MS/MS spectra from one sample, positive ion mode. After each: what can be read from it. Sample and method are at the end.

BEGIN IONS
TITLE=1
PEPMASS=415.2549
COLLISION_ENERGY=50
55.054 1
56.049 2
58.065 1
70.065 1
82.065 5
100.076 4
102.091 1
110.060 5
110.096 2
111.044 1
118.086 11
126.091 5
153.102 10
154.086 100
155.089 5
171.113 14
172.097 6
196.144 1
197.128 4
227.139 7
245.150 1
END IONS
C19H35N4O6+; most likely C19H34N4O6 as [M+H]+. No structure assigned. This scan alone may not settle the call. Confidence 0.71.
Peak formulas, by exact mass: 82.065 C5H8N+; 100.076 C5H10NO+; 110.060 C6H8NO+; 118.086 C5H12NO2+; 126.091 C7H12NO+; 153.102 C8H13N2O+; 154.086 C8H12NO2+; 171.113 C8H15N2O2+; 172.097 C8H14NO3+; 227.139 C11H19N2O3+

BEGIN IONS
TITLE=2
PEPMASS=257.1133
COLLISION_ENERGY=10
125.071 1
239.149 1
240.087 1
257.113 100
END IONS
C11H17N2O5+; most likely C11H16N2O5 as [M+H]+. No structure assigned. Confidence 0.72.
Possible structures for C11H16N2O5 [M+H]+ (probability): 1-(beta-Ribofuranosyl)-1,4-dihydronicotinamide, NC(=O)C1=CN(C2OC(CO)C(O)C2O)C=CC1 (45%); Cc1cn(C2OC(CO)C(O)C2O)c(=O)nc1C (7%); NC(=O)C1=CC=CN(C2OC(CO)C(O)C2O)C1 (6%); something else (42%)
Peak formulas, by exact mass: 125.071 C6H9N2O+; 240.087 C11H14NO5+ loss of NH3; 257.113 C11H17N2O5+ precursor

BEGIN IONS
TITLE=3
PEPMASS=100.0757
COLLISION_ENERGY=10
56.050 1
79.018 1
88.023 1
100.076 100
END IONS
The ion is C5H10NO+.

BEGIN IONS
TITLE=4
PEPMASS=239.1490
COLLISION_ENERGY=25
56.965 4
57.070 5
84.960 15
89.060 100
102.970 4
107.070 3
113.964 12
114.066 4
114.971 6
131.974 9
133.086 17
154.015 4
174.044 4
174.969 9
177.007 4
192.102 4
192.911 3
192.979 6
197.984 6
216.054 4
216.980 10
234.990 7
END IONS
C10H23O6+; most likely C10H22O6 as [M+H]+. No structure assigned. Confidence 0.79.
Possible structures for C10H22O6 [M+H]+ (probability): pentaethylene glycol, OCCOCCOCCOCCOCCO (43%); something else (57%)
Peak formulas, by exact mass: 57.070 C4H9+; 89.060 C4H9O2+; 133.086 C6H13O3+

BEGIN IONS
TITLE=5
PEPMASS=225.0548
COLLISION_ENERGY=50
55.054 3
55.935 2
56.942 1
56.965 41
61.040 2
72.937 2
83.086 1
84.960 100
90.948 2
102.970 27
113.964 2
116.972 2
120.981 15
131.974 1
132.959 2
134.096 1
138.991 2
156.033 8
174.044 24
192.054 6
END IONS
Probably not a sample metabolite as such: calcium adduct ion, CaC8H13N2O3+. Confidence 0.79.

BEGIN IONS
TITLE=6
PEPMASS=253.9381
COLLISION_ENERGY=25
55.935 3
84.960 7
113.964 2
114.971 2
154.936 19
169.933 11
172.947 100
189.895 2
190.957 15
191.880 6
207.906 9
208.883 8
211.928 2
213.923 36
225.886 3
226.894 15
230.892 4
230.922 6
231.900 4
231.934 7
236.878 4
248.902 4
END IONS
Likely inorganic or metal-containing ion. Confidence 0.65.

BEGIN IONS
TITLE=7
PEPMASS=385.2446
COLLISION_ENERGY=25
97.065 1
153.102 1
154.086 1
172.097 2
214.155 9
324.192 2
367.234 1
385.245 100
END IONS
Tentative composition C18H33N4O5+. Confidence 0.60.
Peak formulas, by exact mass: 97.065 C6H9O+; 153.102 C8H13N2O+; 154.086 C8H12NO2+; 172.097 C8H14NO3+; 214.155 C10H20N3O2+; 324.192 C16H26N3O4+ loss of C2H7NO; 367.234 C18H31N4O4+ loss of H2O; 385.245 C18H33N4O5+ precursor

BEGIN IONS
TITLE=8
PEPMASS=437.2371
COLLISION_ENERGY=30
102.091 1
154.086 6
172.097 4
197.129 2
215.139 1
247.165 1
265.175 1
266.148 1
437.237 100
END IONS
C19H34N4NaO6+; most likely C19H34N4O6 as [M+Na]+. No structure assigned. This ion alone may not settle the call. Confidence 0.71.
Peak formulas, by exact mass: 102.091 C5H12NO+; 154.086 C8H12NO2+; 172.097 C8H14NO3+; 197.129 C10H17N2O2+; 215.139 C10H19N2O3+; 247.165 C11H23N2O4+; 265.175 C11H25N2O5+; 266.148 C11H21N3NaO3+; 437.237 C19H34N4NaO6+ precursor

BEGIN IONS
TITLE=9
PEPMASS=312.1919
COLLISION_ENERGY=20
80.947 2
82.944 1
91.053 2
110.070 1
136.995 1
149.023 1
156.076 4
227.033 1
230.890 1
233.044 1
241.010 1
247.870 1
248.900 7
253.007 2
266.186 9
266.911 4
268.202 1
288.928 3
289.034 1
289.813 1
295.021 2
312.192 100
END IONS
The ion is C15H26N3O4+. This scan alone may not settle the call.

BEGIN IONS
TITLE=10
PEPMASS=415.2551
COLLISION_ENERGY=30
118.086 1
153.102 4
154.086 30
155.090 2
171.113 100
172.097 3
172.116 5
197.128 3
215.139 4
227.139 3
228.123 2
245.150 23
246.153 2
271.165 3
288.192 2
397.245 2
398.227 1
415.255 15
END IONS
C19H35N4O6+; most likely C19H34N4O6 as [M+H]+. No structure assigned. Confidence 0.76.
Peak formulas, by exact mass: 154.086 C8H12NO2+; 171.113 C8H15N2O2+; 245.150 C11H21N2O4+; 415.255 C19H35N4O6+ precursor

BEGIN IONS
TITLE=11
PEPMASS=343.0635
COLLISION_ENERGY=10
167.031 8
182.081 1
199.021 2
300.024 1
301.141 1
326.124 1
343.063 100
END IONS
Tentative composition C12H16NaO10+. Confidence 0.86.
Peak formulas, by exact mass: 167.031 C6H8NaO4+; 199.021 C6H8NaO6+; 343.063 C12H16NaO10+ precursor

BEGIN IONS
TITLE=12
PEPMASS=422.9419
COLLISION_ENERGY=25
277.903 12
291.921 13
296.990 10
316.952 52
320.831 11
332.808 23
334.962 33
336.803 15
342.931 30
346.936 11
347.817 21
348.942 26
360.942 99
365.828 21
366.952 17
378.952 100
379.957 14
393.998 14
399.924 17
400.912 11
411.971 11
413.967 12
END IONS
Likely inorganic or metal-containing ion. Confidence 0.65.

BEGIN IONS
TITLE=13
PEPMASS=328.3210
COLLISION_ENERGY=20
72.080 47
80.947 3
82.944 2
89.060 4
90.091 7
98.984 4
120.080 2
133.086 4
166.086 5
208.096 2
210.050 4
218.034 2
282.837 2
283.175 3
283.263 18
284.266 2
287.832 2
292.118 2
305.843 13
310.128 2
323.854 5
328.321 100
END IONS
Tentative composition C20H42NO2+. Confidence 0.86.
Peak formulas, by exact mass: 72.080 C4H10N+; 90.091 C4H12NO+; 283.263 C18H35O2+ loss of C2H7N; 328.321 C20H42NO2+ precursor

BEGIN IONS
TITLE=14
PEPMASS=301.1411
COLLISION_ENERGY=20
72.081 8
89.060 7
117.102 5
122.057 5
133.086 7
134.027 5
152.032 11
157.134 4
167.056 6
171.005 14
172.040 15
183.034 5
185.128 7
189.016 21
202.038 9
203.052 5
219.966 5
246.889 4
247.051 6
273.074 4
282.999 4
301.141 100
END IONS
Tentative composition C16H22NaO4+.

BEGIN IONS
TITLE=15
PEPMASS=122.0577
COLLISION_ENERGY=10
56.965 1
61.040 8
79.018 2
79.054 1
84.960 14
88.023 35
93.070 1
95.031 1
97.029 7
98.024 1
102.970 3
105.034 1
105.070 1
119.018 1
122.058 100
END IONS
The ion is C5H9NNaO+. This ion alone may not settle the call.

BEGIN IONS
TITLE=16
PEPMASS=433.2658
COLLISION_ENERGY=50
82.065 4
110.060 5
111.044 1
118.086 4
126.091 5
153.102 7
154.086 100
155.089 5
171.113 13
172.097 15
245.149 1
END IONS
Tentative composition C19H37N4O7+. Confidence 0.53.
Peak formulas, by exact mass: 82.065 C5H8N+; 110.060 C6H8NO+; 126.091 C7H12NO+; 153.102 C8H13N2O+; 154.086 C8H12NO2+; 171.113 C8H15N2O2+; 172.097 C8H14NO3+

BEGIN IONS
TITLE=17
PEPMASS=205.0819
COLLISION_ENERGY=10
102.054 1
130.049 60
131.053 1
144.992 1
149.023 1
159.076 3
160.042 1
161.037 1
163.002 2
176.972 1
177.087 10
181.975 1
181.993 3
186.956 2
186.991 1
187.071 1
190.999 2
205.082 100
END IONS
C7H13N2O5+; most likely C7H12N2O5 as [M+H]+. No structure assigned. Class: Carboxylic acids and derivatives. Confidence 0.78.
Possible structures for C7H12N2O5 [M+H]+ (probability): glycyl-glutamate, NCC(=O)NC(CCC(=O)O)C(=O)O (8%); Glutamylglycine, NC(CCC(=O)NCC(=O)O)C(=O)O (5%); something else (87%)
Peak formulas, by exact mass: 130.049 C5H8NO3+ loss of C2H5NO2; 159.076 C6H11N2O3+ loss of CH2O2; 177.087 C6H13N2O4+ loss of CO; 205.082 C7H13N2O5+ precursor

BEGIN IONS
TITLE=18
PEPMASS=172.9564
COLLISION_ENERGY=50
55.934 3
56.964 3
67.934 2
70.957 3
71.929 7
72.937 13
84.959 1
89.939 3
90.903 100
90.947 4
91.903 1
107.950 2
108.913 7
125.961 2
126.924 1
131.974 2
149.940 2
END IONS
Likely inorganic or metal-containing ion. Confidence 0.80.

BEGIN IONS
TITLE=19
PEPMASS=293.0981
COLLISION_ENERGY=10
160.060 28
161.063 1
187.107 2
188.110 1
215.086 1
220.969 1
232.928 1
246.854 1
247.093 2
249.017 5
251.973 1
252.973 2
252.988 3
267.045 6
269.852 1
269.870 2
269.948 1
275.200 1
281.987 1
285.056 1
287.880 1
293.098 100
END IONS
[M+H]+ of C10H16N2O8; best candidate, uncertain: EDTA, O=C(O)CN(CCN(CC(=O)O)CC(=O)O)CC(=O)O. Class: Carboxylic acids and derivatives. Confidence 0.62.
Possible structures for C10H16N2O8 [M+H]+ (probability): EDTA, O=C(O)CN(CCN(CC(=O)O)CC(=O)O)CC(=O)O (62%); something else (38%)
Peak formulas, by exact mass: 160.060 C6H10NO4+; 187.107 C8H15N2O3+; 247.093 C9H15N2O6+ loss of CH2O2; 293.098 C10H17N2O8+ precursor

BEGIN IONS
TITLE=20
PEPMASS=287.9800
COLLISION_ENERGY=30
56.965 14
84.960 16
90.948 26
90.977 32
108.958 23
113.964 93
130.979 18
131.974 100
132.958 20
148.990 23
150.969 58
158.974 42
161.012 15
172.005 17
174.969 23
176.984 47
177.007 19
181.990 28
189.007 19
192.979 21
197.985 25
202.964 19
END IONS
Likely inorganic or metal-containing ion. Confidence 0.80.

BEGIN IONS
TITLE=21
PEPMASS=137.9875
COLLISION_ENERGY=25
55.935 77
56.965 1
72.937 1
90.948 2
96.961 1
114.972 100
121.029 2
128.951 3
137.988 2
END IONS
Likely inorganic or metal-containing ion. Confidence 0.80.

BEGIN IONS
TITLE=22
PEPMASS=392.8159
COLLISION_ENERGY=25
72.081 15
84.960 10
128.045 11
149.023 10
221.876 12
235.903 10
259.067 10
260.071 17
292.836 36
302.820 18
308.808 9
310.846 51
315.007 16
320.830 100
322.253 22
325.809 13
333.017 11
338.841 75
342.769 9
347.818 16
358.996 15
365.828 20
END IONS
Likely inorganic or metal-containing ion. Confidence 0.80.

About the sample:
Species named by the depositors: Homo sapiens
Title: Recurrent unidentified spectra of human plasma (consensus spectra)
